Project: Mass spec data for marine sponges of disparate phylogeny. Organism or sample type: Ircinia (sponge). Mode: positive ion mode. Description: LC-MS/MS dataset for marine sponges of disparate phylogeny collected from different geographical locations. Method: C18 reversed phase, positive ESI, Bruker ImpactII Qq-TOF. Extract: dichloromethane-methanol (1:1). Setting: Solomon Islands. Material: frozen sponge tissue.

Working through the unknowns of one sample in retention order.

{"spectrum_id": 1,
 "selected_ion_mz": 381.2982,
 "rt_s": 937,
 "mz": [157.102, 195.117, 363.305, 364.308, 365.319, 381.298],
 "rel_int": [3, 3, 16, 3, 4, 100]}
Ion formula C21H42NaO4+; adduct and structure open. This ion alone may not settle the call.

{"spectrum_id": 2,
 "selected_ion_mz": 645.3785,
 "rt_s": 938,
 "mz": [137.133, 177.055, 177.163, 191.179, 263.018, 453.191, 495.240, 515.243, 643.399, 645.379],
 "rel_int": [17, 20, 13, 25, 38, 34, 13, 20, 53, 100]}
No annotation.

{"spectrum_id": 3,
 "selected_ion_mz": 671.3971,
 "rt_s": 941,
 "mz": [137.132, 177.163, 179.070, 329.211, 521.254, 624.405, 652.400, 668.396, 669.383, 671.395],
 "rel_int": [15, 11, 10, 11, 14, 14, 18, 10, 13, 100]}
No confident match or formula.

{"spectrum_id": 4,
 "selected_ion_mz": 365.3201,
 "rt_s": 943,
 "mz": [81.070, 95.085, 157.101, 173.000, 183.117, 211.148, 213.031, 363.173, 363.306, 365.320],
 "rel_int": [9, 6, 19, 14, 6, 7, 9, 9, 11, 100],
 "ion": ["C6H9+", "C7H11+", "C12H13+", "", "C14H15+", "C16H19+", "", "", "", "precursor"]}
Tentative composition C27H41+. Confidence 0.58.

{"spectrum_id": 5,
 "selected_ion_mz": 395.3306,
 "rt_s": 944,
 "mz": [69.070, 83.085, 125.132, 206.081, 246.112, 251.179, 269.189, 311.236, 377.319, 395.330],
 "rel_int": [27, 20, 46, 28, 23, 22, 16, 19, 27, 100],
 "ion": ["C5H9+", "C6H11+", "C9H17+", "", "", "C19H23+", "C19H25O+", "C22H31O+", "C28H41+", "precursor"]}
Tentative composition C28H43O+. Confidence 0.84.
Ranked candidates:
  0.23 CC(C)C(C)C=CC(C)C1CC=C2C3=C(CCC21C)C1(C)CCC(O)CC1=CC3 as [M+H]+
  0.10 Cerevisterol, CC(C)C(C)C=CC(C)C1CCC2C3=CC(O)C4(O)CC(O)CCC4(C)C3CCC21C as [M+H-2H2O]+
  0.67 not listed

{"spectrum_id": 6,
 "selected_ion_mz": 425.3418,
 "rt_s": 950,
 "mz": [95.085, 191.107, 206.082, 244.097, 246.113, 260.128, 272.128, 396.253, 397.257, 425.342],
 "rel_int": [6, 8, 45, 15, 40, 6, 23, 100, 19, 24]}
Ion formula C29H45O2+; adduct and structure open. A better scan would help confirm this. Some main peaks are unassigned, so the spectrum may be mixed.

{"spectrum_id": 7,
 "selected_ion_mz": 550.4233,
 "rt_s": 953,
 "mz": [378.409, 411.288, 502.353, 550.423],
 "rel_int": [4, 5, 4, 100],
 "ion": ["C26H52N+", "C20H44O6P+", "", "precursor"]}
Tentative composition C29H61NO6P+. Confidence 0.52.
Ranked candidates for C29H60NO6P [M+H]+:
  0.27 CCCCCCCCCCCCCCCCCCOCC1(COP(=O)([O-])OCC[N+](C)(C)C)CCCO1
  0.73 not listed

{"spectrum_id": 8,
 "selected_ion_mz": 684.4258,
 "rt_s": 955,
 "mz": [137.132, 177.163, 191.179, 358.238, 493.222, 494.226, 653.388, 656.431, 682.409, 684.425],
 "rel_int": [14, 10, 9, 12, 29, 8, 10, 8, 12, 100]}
Neutral losses: CO to 656.431. Tentative formulas, best first: C43H58NO6+, score 0.58. If right, neutral C43H57NO6, [M+H]+. If C43H58NO6+: main product ions: 656.431 C42H58NO5+, 653.388 C42H53O6+, 358.238 C22H32NO3+, 191.179 C14H23+.
